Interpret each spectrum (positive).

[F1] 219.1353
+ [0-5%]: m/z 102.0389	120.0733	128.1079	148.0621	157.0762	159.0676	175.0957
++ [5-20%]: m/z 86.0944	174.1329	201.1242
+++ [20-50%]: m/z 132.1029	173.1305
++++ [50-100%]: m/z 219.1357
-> The ion is C9H19N2O4+. This scan alone may not settle the call. Retention 0.8 min.

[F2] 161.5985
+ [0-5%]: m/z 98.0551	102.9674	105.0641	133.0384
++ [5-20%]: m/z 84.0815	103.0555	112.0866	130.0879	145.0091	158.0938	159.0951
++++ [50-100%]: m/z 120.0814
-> No confident formula. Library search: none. Retention 0.8 min.

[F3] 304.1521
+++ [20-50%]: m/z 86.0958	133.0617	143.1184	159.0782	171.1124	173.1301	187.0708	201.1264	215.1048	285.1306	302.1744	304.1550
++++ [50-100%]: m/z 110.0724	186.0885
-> Best ion formula, uncertain: C12H22N3O6+. This scan alone may not settle the call. (p = 0.71). Retention 0.8 min.
Peak formulas, by exact mass: 86.0958 C5H12N+; 133.0617 C4H9N2O3+; 143.1184 C7H15N2O+; 171.1124 C8H15N2O2+; 187.0708 C7H11N2O4+

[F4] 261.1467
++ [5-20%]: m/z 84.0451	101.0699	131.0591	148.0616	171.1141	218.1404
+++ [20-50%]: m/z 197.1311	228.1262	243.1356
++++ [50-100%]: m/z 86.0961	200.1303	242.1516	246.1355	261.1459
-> Best ion formula, uncertain: C11H21N2O5+. Retention 0.8 min.

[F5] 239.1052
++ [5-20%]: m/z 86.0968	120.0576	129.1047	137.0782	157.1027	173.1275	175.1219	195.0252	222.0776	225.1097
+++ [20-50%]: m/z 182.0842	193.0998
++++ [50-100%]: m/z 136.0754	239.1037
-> C11H15N2O4+; most likely C11H14N2O4 as [M+H]+. No structure assigned. (p = 0.84). Retention 0.8 min.
Peak formulas, by exact mass: 86.0968 C5H12N+; 136.0754 C8H10NO+; 222.0776 C11H12NO4+; 239.1037 C11H15N2O4+ precursor
Structure candidates for C11H14N2O4 [M+H]+, most likely first: Gly-Tyr, NCC(=O)NC(Cc1ccc(O)cc1)C(=O)O, p=17%; something else, p=83%

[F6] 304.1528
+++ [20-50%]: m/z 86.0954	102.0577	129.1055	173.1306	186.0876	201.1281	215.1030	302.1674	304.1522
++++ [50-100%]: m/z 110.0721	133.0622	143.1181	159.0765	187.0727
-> C12H22N3O6+; most likely C12H21N3O6 as [M+H]+. No structure assigned. This scan alone may not settle the call. (p = 0.83). Retention 0.8 min.
Peak formulas, by exact mass: 86.0954 C5H12N+; 110.0721 C5H8N3+; 133.0622 C4H9N2O3+; 143.1181 C7H15N2O+; 159.0765 C6H11N2O3+; 186.0876 C7H12N3O3+; 187.0727 C7H11N2O4+; 215.1030 C9H15N2O4+; 304.1522 C12H22N3O6+ precursor

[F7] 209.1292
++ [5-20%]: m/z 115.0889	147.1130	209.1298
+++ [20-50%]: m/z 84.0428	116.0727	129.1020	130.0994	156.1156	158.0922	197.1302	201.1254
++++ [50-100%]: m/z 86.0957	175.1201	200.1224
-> Low-mass fragments fit 86.0957 C5H12N+. No confident formula. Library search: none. Retention 0.8 min.

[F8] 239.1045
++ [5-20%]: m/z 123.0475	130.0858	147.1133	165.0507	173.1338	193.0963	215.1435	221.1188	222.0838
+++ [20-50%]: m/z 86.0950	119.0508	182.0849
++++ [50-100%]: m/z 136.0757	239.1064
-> Candidate ion formulas, none certain: C11H15N2O4+, score 0.73. If right, neutral C11H14N2O4, [M+H]+. If C11H15N2O4+: assigned ions: 193.0963 C10H13N2O2+, 136.0757 C8H10NO+, 130.0858 C6H12NO2+, 86.0950 C5H12N+. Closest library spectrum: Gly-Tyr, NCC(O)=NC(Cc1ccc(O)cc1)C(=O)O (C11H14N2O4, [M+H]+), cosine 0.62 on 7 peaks; too weak to name it. Retention 0.8 min.

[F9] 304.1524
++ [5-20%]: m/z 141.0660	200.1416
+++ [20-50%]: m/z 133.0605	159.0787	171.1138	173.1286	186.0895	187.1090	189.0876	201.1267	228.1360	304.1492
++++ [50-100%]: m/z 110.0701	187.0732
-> C12H22N3O6+; most likely C12H21N3O6 as [M+H]+. No structure assigned. This scan alone may not settle the call. (p = 0.83). Retention 0.8 min.
Peak formulas, by exact mass: 110.0701 C5H8N3+; 133.0605 C4H9N2O3+; 141.0660 C6H9N2O2+; 171.1138 C8H15N2O2+; 173.1286 C8H17N2O2+; 187.1090 C8H15N2O3+; 189.0876 C7H13N2O4+; 304.1492 C12H22N3O6+ precursor

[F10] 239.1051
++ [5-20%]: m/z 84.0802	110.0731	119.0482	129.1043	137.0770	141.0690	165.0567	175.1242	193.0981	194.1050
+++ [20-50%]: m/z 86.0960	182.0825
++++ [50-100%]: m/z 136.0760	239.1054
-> Mass differences fit CH2O2 to 193.0981. Low-mass fragments fit 86.0960 C5H12N+, 84.0802 C5H10N+. Candidate ion formulas, none certain: C11H15N2O4+, score 0.48. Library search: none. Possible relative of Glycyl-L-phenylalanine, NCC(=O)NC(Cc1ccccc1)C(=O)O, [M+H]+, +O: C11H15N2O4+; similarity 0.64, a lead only. Retention 0.9 min.

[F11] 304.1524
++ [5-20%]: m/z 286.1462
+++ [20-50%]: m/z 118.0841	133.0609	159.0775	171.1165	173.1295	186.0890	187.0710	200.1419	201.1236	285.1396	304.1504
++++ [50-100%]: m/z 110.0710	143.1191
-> Best ion formula, uncertain: C12H22N3O6+. This scan alone may not settle the call. (p = 0.59). Retention 0.9 min.
Peak formulas, by exact mass: 110.0710 C5H8N3+; 133.0609 C4H9N2O3+; 143.1191 C7H15N2O+; 159.0775 C6H11N2O3+; 173.1295 C8H17N2O2+; 187.0710 C7H11N2O4+; 201.1236 C9H17N2O3+; 304.1504 C12H22N3O6+ precursor

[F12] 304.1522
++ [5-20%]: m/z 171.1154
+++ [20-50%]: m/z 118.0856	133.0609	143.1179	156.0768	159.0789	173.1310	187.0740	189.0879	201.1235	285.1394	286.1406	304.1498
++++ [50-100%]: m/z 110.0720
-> Best ion formula, uncertain: C12H22N3O6+. This scan alone may not settle the call. (p = 0.67). Retention 0.9 min.
Peak formulas, by exact mass: 110.0720 C5H8N3+; 118.0856 C5H12NO2+; 133.0609 C4H9N2O3+; 143.1179 C7H15N2O+; 156.0768 C6H10N3O2+; 189.0879 C7H13N2O4+; 201.1235 C9H17N2O3+; 286.1406 C12H20N3O5+; 304.1498 C12H22N3O6+ precursor

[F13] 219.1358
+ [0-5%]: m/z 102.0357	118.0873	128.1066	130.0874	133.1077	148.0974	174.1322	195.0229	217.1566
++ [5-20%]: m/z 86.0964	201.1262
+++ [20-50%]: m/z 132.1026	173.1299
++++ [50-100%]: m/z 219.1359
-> Tentatively Serylleucine, CC(C)CC(NC(=O)C(N)CO)C(=O)O or a related isomer (C9H18N2O4, [M+H]+). (p = 0.68). Retention 0.9 min.
Peak formulas, by exact mass: 86.0964 C5H12N+; 118.0873 C5H12NO2+; 128.1066 C7H14NO+; 130.0874 C6H12NO2+; 132.1026 C6H14NO2+; 148.0974 C6H14NO3+; 173.1299 C8H17N2O2+; 219.1359 C9H19N2O4+ precursor
Structure candidates for C9H18N2O4 [M+H]+, most likely first: Serylleucine, CC(C)CC(NC(=O)C(N)CO)C(=O)O, p=68%; Ser-Ile, CCC(C)C(NC(=O)C(N)CO)C(=O)O, p=5%; something else, p=27%

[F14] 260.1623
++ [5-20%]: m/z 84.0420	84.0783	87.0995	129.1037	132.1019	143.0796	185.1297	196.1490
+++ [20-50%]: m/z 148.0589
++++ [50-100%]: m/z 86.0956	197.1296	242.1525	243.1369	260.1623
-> C11H22N3O4+; most likely C11H21N3O4 as [M+H]+. No structure assigned. This scan alone may not settle the call. (p = 0.93). Retention 0.9 min.
Peak formulas, by exact mass: 86.0956 C5H12N+; 129.1037 C6H13N2O+; 132.1019 C6H14NO2+; 148.0589 C5H10NO4+; 185.1297 C9H17N2O2+; 197.1296 C10H17N2O2+; 260.1623 C11H22N3O4+ precursor

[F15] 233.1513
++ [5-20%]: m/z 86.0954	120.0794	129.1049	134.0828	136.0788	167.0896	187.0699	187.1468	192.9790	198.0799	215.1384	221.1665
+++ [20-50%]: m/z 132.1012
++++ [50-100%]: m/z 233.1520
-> Mass differences fit H2O to 215.1384. Low-mass fragments fit 86.0954 C5H12N+. No confident formula. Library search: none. Retention 0.9 min.

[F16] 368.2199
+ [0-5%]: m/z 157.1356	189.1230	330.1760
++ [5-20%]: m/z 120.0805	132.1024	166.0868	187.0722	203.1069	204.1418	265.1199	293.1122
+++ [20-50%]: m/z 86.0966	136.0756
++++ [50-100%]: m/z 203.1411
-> Low-mass fragments fit 86.0966 C5H12N+. Candidate ion formulas, none certain: C18H30N3O5+, score 0.15. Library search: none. Retention 0.9 min.

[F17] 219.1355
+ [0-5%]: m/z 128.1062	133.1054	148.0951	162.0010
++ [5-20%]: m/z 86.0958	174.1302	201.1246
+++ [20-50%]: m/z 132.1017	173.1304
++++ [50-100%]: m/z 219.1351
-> C9H19N2O4+; most likely C9H18N2O4 as [M+H]+. No structure assigned. This scan alone may not settle the call. (p = 0.89). Retention 0.9 min.
Peak formulas, by exact mass: 86.0958 C5H12N+; 128.1062 C7H14NO+; 132.1017 C6H14NO2+; 201.1246 C9H17N2O3+; 219.1351 C9H19N2O4+ precursor
Structure candidates for C9H18N2O4 [M+H]+, most likely first: Serylleucine, CC(C)CC(NC(=O)C(N)CO)C(=O)O, p=28%; Ser-Ile, CCC(C)C(NC(=O)C(N)CO)C(=O)O, p=7%; something else, p=65%

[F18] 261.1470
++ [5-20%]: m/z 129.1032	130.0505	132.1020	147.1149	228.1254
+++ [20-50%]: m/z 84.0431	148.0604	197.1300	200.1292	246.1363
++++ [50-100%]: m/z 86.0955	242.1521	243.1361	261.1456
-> Best ion formula, uncertain: C11H21N2O5+. (p = 0.56). Retention 0.9 min.
Peak formulas, by exact mass: 84.0431 C4H6NO+; 86.0955 C5H12N+; 129.1032 C6H13N2O+; 130.0505 C5H8NO3+; 132.1020 C6H14NO2+; 148.0604 C5H10NO4+; 197.1300 C10H17N2O2+; 200.1292 C10H18NO3+; 243.1361 C11H19N2O4+; 261.1456 C11H21N2O5+ precursor

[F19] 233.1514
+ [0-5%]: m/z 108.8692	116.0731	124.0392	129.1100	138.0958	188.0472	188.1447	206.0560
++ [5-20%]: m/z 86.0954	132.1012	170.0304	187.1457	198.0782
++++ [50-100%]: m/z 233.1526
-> Mass differences fit CH2O2 to 187.1457. Low-mass fragments fit 86.0954 C5H12N+. Candidate ion formulas, none certain: C10H21N2O4+, score 0.32. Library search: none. Retention 0.9 min.

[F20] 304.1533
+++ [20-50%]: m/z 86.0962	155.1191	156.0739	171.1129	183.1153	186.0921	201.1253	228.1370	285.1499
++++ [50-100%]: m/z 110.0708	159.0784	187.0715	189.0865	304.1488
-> Best ion formula, uncertain: C12H22N3O6+. This scan alone may not settle the call. (p = 0.52). Retention 0.9 min.
Peak formulas, by exact mass: 86.0962 C5H12N+; 110.0708 C5H8N3+; 155.1191 C8H15N2O+; 171.1129 C8H15N2O2+; 187.0715 C7H11N2O4+; 189.0865 C7H13N2O4+; 304.1488 C12H22N3O6+ precursor

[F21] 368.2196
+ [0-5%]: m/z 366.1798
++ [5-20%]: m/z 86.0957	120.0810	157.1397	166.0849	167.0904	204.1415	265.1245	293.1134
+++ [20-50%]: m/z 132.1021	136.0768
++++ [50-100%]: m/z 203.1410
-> Low-mass fragments fit 120.0810 C8H10N+, 86.0957 C5H12N+. No confident formula. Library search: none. Retention 0.9 min.

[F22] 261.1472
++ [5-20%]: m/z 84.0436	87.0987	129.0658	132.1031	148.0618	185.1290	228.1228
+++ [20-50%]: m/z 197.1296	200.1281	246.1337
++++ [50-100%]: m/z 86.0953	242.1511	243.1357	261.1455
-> Best ion formula, uncertain: C11H21N2O5+. This scan alone may not settle the call. (p = 0.72). Retention 0.9 min.
Peak formulas, by exact mass: 84.0436 C4H6NO+; 86.0953 C5H12N+; 129.0658 C5H9N2O2+; 132.1031 C6H14NO2+; 148.0618 C5H10NO4+; 185.1290 C9H17N2O2+; 197.1296 C10H17N2O2+; 200.1281 C10H18NO3+; 243.1357 C11H19N2O4+; 261.1455 C11H21N2O5+ precursor

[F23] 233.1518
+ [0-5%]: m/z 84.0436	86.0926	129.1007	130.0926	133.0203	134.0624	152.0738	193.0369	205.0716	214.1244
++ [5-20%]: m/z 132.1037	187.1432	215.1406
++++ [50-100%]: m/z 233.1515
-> The ion is C10H21N2O4+. This scan alone may not settle the call. Retention 0.9 min.

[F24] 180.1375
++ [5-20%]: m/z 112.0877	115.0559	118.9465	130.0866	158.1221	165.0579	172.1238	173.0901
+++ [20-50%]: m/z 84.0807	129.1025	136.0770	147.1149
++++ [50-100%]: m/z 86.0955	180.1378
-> Low-mass fragments fit 86.0955 C5H12N+, 84.0807 C5H10N+. No confident formula. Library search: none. Retention 0.9 min.

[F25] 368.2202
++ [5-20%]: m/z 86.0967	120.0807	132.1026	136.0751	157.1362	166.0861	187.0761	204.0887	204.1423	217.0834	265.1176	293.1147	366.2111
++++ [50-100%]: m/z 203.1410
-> Low-mass fragments fit 120.0807 C8H10N+, 86.0967 C5H12N+. No confident formula. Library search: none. Retention 0.9 min.

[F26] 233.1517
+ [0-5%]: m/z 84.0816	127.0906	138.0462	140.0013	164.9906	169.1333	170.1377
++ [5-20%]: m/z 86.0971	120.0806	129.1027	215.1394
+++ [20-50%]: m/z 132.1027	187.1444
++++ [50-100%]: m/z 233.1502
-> C10H21N2O4+; most likely C10H20N2O4 as [M+H]+. No structure assigned. Class: Carboxylic acids and derivatives. (p = 0.78). Retention 1.0 min.
Peak formulas, by exact mass: 84.0816 C5H10N+; 86.0971 C5H12N+; 120.0806 C8H10N+; 129.1027 C6H13N2O+; 132.1027 C6H14NO2+; 169.1333 C9H17N2O+; 187.1444 C9H19N2O2+; 215.1394 C10H19N2O3+; 233.1502 C10H21N2O4+ precursor
Structure candidates for C10H20N2O4 [M+H]+, most likely first: 2-[(3-amino-2-hydroxybutanoyl)amino]-4-methylpentanoic acid, CC(C)CC(NC(=O)C(O)C(C)N)C(=O)O, p=7%; Threonylleucine, CC(C)CC(NC(=O)C(N)C(C)O)C(=O)O, p=4%; something else, p=89%

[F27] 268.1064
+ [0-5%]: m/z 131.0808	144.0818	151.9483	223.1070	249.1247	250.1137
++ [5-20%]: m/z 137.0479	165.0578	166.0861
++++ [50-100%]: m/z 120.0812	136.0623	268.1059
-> Likely Adenosine, Nc1ncnc2c1ncn2C1OC(CO)C(O)C1O (C10H13N5O4, [M+H]+). (p = 0.79). Retention 1.0 min.
Peak formulas, by exact mass: 120.0812 C8H10N+; 131.0808 C5H11N2O2+; 136.0623 C5H6N5+ protonated adenine; 268.1059 C10H14N5O4+ precursor
Structure candidates for C10H13N5O4 [M+H]+, most likely first: Adenosine, Nc1ncnc2c1ncn2C1OC(CO)C(O)C1O, p=79%; something else, p=21%

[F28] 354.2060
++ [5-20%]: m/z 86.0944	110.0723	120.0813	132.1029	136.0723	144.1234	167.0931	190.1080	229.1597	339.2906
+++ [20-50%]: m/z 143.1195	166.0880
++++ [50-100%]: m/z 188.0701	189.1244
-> Low-mass fragments fit 132.1029 C6H14NO2+, 120.0813 C8H10N+. No confident formula. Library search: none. Retention 1.0 min.

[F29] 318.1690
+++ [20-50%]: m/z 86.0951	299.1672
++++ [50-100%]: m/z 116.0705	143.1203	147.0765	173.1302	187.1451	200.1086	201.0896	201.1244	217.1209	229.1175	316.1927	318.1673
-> Low-mass fragments fit 116.0705 C5H10NO2+, 86.0951 C5H12N+. No confident formula. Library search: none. Retention 1.0 min.

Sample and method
Organism: Mus musculus
MS platform: maXis
Strain: C57Bl/6
Method: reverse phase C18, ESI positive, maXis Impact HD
Treatment: high-fat diet
Health: obese no IgA
Extract: ethanol-water (9:1)
Time: 11 months
Material: feces
Genotype: Iga knockout
Antibiotics: none
Study: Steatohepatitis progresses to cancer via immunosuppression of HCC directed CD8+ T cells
Tags: Steatohepatitis, cancer, immunosuppression, NASH, NAFLD, HCC
MassIVE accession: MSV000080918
